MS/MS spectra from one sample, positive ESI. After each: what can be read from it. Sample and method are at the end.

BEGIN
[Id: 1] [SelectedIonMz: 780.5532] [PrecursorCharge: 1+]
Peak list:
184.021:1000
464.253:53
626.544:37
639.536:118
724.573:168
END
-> Ion formula probably C44H79NO8P+. Observed at 967 s.

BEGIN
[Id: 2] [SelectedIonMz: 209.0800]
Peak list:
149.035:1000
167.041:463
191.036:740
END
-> Probably not a sample metabolite as such: calcium adduct ion, CaC5H17N2O4+. (p = 0.72). Observed at 959 s.

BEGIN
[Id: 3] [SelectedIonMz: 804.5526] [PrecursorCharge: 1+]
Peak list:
184.000:1000 = C3H7NO6P+
620.471:38
744.489:261
745.511:111
END
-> C46H79NO8P+; most likely C46H78NO8P as [M+H]+. No structure assigned. Class: Glycerophospholipids. This scan alone may not settle the call. (p = 0.79). Observed at 991 s.

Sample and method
Instrument: LTQ Velos ETD
Preparation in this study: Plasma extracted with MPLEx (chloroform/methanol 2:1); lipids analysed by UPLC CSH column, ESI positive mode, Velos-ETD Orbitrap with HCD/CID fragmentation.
Run type: pooled QC
Method: LC-MS/MS lipidomics, positive mode
Study: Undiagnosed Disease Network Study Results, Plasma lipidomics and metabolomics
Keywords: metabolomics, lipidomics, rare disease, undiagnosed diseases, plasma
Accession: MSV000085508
